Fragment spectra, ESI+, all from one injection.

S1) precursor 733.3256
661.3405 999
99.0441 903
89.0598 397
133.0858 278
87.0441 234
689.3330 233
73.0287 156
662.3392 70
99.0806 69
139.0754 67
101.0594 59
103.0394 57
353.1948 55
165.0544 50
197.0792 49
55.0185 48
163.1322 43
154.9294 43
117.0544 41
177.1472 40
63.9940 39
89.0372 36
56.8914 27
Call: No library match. Formula candidates: C32H54NaO17+ 0.22. Small ions: 103.0394 C4H7O3+, 99.0806 C6H11O+, 99.0441 C5H7O2+, 89.0598 C4H9O2+, 87.0441 C4H7O2+, 73.0287 C3H5O2+. Commonly read as 89.0598 (polyethylene glycol unit), though other structures fit. Retention 3.1 min.

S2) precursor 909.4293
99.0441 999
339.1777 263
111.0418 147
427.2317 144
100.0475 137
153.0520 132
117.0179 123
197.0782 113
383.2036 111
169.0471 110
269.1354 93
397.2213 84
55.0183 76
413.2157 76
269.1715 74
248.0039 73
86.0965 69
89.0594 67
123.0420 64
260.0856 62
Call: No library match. No formula scored well. Small ions: 99.0441 C5H7O2+, 89.0594 C4H9O2+, 86.0965 C5H12N+, 55.0183 C3H3O+. Retention 3.3 min.

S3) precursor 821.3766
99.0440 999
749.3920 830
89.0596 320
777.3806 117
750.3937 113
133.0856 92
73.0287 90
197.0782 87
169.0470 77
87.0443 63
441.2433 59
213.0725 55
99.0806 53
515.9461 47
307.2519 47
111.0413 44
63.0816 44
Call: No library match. No formula scored well. Small ions: 99.0806 C6H11O+, 89.0596 C4H9O2+, 87.0443 C4H7O2+, 73.0287 C3H5O2+. Commonly read as 89.0596 (polyethylene glycol unit), though other structures fit. Retention 3.1 min.

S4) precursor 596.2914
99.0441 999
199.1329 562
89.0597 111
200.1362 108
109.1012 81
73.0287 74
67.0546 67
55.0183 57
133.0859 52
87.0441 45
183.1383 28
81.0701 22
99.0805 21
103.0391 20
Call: Ion formula probably C26H46NO14+. Retention 3.1 min.
Assigned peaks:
- 55.0183 = C3H3O+
- 67.0546 = C5H7+
- 73.0287 = C3H5O2+
- 87.0441 = C4H7O2+
- 89.0597 = C4H9O2+
- 99.0441 = C5H7O2+
- 109.1012 = C8H13+
- 199.1329 = C11H19O3+

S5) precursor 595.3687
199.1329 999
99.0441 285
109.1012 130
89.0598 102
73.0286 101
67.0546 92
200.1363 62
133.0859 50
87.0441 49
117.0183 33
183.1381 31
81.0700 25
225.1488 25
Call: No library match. Formula candidates: C29H55O12+ 0.61. If right, neutral C29H54O12, [M+H]+. Under C29H55O12+: main product ions: 199.1329 C11H19O3+, 109.1012 C8H13+, 99.0441 C5H7O2+, 89.0598 C4H9O2+, 87.0441 C4H7O2+, 73.0286 C3H5O2+, 67.0546 C5H7+. Retention 3.1 min.

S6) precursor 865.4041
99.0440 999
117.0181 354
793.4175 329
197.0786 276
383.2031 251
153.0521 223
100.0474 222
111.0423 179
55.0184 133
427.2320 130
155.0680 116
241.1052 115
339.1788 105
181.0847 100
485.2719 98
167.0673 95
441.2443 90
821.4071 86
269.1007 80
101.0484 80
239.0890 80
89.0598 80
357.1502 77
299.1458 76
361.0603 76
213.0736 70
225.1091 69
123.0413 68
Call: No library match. No formula scored well. Small ions: 99.0440 C5H7O2+, 89.0598 C4H9O2+, 55.0184 C3H3O+. Retention 3.2 min.

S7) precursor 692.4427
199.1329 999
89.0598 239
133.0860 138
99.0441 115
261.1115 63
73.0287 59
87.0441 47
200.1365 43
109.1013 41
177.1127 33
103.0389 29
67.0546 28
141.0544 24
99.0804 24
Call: Likely formula C31H62O15 ([M+NH4]+, ion C31H66NO15+). Retention 3.1 min.
Candidates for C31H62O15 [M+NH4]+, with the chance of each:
- O=C(CCCCCCCC(O)O)OCCOCCOCCOCCOCCOCCOCCOCCOCCOCCOCCO (in silico), p=10%
- O=C(CCCCCCC(O)CO)OCCOCCOCCOCCOCCOCCOCCOCCOCCOCCOCCO (in silico), p=4%
- none of these, p=86%
Assigned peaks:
- 73.0287 = C3H5O2+
- 87.0441 = C4H7O2+
- 89.0598 = C4H9O2+
- 99.0441 = C5H7O2+
- 109.1013 = C8H13+
- 199.1329 = C11H19O3+
- 261.1115 = C15H17O4+

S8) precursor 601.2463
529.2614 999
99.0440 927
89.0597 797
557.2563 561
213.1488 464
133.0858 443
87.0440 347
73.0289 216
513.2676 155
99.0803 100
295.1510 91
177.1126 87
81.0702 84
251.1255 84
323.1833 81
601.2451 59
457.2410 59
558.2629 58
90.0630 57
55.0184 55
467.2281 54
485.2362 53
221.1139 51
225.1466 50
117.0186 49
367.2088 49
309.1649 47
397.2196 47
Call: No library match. Formula candidates: C26H42NaO14+ 0.37. Precursor loses CO2 to 557.2563. Small ions: 99.0440 C5H7O2+, 89.0597 C4H9O2+, 87.0440 C4H7O2+, 81.0702 C6H9+, 73.0289 C3H5O2+, 55.0184 C3H3O+. Commonly read as 89.0597 (polyethylene glycol unit), though other structures fit. Retention 3.2 min.

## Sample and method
Source given for the study: environmental samples
Instrument: Q Exactive
Preparation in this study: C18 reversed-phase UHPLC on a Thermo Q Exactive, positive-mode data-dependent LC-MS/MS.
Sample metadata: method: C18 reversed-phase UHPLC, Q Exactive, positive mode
Data set: EMP 500 Metabolomics
